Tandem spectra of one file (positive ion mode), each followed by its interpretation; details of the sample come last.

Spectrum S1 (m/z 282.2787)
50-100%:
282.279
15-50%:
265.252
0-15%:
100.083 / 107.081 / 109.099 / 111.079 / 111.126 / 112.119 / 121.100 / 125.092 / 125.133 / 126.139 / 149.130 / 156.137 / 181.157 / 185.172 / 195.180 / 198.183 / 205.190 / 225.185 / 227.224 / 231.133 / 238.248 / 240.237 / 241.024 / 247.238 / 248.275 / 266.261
Ion formula C18H36NO+; adduct and structure open. Eluted at 449 s.

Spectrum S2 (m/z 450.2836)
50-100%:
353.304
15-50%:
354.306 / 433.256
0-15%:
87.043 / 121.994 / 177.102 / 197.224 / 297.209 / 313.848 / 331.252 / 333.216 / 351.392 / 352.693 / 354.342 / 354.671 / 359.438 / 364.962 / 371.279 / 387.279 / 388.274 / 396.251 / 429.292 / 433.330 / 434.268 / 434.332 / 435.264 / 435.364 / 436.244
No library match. No formula scored well. Losses from the precursor: NH3 to 433.256. Fragments with one fitting formula: 87.043 C4H7O2+. Eluted at 466 s.

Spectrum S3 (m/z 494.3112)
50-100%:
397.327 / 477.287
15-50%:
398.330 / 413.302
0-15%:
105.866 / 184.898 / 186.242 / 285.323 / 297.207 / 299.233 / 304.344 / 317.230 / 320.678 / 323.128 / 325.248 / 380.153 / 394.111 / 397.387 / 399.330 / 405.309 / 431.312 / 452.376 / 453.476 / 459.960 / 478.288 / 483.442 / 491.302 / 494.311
Best ion formula, uncertain: C22H49NNaO7S+. This ion alone may not settle the call. Eluted at 472 s.
Fragment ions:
  397.327 C22H46NaO4+ (loss of H3NO3S)
  477.287 C22H46NaO7S+ (loss of NH3)
  494.311 C22H49NNaO7S+ (precursor)

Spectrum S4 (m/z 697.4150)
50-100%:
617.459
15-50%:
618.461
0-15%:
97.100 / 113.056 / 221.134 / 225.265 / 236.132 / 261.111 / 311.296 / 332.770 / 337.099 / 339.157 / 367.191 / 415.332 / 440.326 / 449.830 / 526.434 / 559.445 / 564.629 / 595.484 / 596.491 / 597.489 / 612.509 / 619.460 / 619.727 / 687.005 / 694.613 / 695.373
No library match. No formula scored well. Losses from the precursor: SO3 to 617.459. Fragments with one fitting formula: 97.100 C7H13+. Eluted at 488 s.

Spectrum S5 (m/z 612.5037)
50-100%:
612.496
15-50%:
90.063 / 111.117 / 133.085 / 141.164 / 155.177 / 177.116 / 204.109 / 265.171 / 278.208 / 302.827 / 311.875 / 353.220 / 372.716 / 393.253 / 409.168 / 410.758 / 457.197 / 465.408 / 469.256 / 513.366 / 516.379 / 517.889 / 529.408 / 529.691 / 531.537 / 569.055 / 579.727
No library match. No formula scored well. Fragments with one fitting formula: 141.164 C10H21+, 111.117 C8H15+. Eluted at 496 s.

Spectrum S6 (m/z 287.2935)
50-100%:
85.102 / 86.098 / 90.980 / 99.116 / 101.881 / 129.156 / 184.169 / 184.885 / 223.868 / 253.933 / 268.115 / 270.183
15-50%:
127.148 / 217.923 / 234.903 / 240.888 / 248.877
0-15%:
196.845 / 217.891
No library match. No formula scored well. Fragments with one fitting formula: 127.148 C9H19+, 99.116 C7H15+, 85.102 C6H13+. Eluted at 506 s.

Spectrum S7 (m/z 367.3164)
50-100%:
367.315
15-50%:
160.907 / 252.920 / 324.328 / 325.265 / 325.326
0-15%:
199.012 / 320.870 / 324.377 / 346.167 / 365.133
Best ion formula, uncertain: C21H44NaO3+. This ion alone may not settle the call. Eluted at 522 s.

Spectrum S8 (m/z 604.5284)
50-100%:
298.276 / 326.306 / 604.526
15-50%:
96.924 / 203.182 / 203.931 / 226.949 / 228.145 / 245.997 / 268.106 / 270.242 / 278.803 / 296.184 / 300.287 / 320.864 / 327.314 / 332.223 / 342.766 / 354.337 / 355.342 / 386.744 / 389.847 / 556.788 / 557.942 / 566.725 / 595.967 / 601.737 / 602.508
Best ion formula, uncertain: C36H71NNaO4+. This ion alone may not settle the call. Much of the strong signal is not assigned to this ion. Eluted at 581 s.

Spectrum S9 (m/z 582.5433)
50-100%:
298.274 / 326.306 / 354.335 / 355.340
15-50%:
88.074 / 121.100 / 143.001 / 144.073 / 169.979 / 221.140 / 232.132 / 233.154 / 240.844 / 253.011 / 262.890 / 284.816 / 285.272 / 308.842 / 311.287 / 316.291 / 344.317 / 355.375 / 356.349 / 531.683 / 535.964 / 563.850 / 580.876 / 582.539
Best ion formula, uncertain: C36H72NO4+. A better scan would help confirm this. Eluted at 590 s.

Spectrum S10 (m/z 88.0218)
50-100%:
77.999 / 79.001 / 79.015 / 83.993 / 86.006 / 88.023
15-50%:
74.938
Ion formula C3H6NS+; adduct and structure open. A better scan would help confirm this. Eluted at 599 s.

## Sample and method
Organism listed for the study: Homo sapiens
Mass spectrometer: maXis
Material: personal beauty product
Method: UPLC-Q-TOF maXis positive mode
Title: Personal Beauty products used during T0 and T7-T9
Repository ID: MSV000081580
